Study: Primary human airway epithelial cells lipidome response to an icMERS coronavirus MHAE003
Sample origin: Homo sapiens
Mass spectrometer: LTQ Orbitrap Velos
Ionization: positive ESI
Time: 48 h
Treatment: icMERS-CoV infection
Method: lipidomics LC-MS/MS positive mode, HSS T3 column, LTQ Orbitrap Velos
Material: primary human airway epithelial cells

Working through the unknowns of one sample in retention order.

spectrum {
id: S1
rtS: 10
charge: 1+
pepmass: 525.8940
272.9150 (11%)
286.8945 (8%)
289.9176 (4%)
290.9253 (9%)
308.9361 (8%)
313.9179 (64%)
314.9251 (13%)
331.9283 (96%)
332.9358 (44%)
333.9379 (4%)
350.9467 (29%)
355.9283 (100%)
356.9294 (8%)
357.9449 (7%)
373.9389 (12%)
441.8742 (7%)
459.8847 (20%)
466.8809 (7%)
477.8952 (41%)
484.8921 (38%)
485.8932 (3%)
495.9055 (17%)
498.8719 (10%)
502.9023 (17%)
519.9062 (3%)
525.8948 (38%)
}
Likely inorganic or metal-containing ion. (p = 0.80)

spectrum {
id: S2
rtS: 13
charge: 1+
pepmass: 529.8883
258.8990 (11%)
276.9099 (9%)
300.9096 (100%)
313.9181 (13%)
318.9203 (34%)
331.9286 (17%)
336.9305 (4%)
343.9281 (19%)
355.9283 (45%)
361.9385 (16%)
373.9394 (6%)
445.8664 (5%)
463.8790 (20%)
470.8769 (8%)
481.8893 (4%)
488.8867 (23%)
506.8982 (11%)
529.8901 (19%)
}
Likely inorganic or metal-containing ion. (p = 0.80)

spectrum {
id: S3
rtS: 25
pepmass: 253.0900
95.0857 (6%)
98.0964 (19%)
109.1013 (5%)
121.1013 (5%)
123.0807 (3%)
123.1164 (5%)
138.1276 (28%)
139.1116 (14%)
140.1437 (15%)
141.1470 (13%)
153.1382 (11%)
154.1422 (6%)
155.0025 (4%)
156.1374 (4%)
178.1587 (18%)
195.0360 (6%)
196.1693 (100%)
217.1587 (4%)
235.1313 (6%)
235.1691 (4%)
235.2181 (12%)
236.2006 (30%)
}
Fragments with one fitting formula: 121.1013 C9H13+, 95.0857 C7H11+. No confident formula. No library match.

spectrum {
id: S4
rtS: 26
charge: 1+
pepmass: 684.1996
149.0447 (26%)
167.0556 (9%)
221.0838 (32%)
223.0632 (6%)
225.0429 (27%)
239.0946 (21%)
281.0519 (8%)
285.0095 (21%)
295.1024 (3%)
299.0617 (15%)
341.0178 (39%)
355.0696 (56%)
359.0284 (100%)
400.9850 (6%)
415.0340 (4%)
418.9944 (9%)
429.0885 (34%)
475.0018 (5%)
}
Likely siloxane background ion. (p = 0.95)

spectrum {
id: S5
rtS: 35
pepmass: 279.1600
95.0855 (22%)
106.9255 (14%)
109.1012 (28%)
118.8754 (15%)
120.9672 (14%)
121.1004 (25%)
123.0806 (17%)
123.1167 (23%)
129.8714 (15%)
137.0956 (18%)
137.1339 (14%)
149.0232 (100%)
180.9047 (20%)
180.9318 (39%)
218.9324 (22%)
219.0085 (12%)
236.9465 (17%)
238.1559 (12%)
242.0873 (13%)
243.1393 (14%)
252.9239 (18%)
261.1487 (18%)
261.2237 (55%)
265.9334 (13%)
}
Best ion formula, uncertain: C16H23O4+. This scan alone may not settle the call.

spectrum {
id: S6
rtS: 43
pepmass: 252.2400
138.1275 (11%) <C9H16N+>
140.1433 (100%) <C9H18N+>
153.1385 (47%) <C9H17N2+>
155.1541 (4%) <C9H19N2+>
180.1746 (19%) <C12H22N+>
195.1852 (16%) <C12H23N2+>
}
C15H30N3+; most likely C15H29N3 as [M+H]+. No structure assigned. (p = 0.76)

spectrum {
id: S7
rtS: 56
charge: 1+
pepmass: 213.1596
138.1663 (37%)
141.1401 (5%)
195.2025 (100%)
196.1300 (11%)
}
The ion is C11H21N2O2+. This scan alone may not settle the call. Much of the strong signal is not assigned to this ion.

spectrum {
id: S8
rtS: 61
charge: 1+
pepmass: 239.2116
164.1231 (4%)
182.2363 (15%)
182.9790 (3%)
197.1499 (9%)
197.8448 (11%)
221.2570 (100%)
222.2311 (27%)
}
The ion is C14H27N2O+. This scan alone may not settle the call. Much of the strong signal is not assigned to this ion.

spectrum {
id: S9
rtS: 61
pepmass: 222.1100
119.0490 (6%) <C8H7O+>
135.0437 (1%)
161.9820 (1%)
163.0386 (2%) <C9H7O3+>
163.0753 (3%) <C10H11O2+>
170.9260 (1%)
178.1223 (18%) <C11H16NO+>
204.1366 (2%)
222.1120 (100%) <C12H16NO3+ precursor>
}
C12H16NO3+; most likely C12H15NO3 as [M+H]+. No structure assigned. (p = 0.87)

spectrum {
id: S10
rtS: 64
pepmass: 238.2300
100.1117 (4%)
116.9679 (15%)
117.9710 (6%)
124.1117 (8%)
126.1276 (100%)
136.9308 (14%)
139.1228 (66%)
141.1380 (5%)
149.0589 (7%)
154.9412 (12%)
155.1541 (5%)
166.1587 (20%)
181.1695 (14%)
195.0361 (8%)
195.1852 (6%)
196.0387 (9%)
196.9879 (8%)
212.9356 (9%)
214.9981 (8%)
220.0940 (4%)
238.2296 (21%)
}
No confident formula. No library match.

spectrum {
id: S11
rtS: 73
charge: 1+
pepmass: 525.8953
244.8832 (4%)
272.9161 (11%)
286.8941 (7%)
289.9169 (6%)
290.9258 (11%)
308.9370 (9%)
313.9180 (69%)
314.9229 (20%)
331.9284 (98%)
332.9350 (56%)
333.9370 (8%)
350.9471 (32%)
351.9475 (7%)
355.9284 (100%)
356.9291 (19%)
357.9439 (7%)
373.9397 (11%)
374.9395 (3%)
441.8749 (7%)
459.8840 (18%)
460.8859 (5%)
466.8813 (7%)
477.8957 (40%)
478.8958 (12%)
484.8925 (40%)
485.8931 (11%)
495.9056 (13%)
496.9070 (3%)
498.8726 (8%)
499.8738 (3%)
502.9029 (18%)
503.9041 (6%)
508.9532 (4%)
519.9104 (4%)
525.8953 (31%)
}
Likely inorganic or metal-containing ion. (p = 0.80)

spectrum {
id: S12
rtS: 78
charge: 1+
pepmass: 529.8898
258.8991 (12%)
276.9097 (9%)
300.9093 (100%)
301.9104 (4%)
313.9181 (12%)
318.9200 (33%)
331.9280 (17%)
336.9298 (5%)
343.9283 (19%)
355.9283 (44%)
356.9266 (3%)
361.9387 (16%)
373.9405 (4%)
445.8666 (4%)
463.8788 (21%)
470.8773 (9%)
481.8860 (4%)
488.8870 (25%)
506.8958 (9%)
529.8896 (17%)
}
Likely inorganic or metal-containing ion. (p = 0.80)

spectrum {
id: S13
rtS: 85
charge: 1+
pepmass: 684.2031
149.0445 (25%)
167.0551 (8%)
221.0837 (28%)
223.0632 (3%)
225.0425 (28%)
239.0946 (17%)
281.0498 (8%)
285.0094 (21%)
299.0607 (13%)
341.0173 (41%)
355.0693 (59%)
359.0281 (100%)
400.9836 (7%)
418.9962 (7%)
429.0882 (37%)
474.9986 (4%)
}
Likely siloxane background ion. (p = 0.95)

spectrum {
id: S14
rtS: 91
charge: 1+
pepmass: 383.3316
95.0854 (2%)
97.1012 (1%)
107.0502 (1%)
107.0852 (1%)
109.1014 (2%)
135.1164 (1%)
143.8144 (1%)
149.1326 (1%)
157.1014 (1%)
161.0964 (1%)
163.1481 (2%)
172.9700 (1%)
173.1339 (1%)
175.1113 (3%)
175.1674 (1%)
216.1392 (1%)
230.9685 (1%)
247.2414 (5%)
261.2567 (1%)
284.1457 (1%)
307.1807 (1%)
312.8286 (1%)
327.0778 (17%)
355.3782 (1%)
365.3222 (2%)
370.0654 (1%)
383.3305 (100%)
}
Precursor loses H2O to 365.3222. Fragments with one fitting formula: 163.1481 C12H19+, 157.1014 C12H13+, 149.1326 C11H17+, 135.1164 C10H15+, 109.1014 C8H13+, 107.0852 C8H11+, 97.1012 C7H13+, 95.0854 C7H11+. No confident formula. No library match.

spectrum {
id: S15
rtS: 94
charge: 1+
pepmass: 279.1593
95.0857 (36%) <C7H11+>
109.1013 (33%) <C8H13+>
121.1011 (25%) <C9H13+>
123.0796 (15%) <C8H11O+>
123.1172 (24%) <C9H15+>
125.0958 (13%) <C8H13O+>
135.0815 (13%) <C9H11O+>
137.0954 (25%) <C9H13O+>
149.0232 (100%) <C8H5O3+>
176.9227 (15%)
177.1618 (14%)
180.9052 (16%)
180.9325 (31%)
202.1190 (13%)
221.8306 (10%)
243.2105 (17%)
252.9280 (19%)
259.2592 (12%)
260.8644 (19%)
261.1820 (26%)
261.2188 (39%)
}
C16H23O4+; most likely C16H22O4 as [M+H]+. No structure assigned. Likely class: Benzene and substituted derivatives. (p = 0.87).
Ranked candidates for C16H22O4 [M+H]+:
  Dibutyl phthalate, CCCCOC(=O)c1ccccc1C(=O)OCCCC, p=0.13
  Octyl hydrogen phthalate, CCCCCCCCOC(=O)c1ccccc1C(=O)O, p=0.03
  other, p=0.84

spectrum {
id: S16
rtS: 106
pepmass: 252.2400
98.0963 (4%) <C6H12N+>
138.1277 (12%) <C9H16N+>
140.1433 (100%) <C9H18N+>
153.1384 (49%) <C9H17N2+>
155.1542 (6%) <C9H19N2+>
180.1743 (16%) <C12H22N+>
193.0856 (4%)
195.1853 (19%) <C12H23N2+>
}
C15H30N3+; most likely C15H29N3 as [M+H]+. No structure assigned. (p = 0.76)
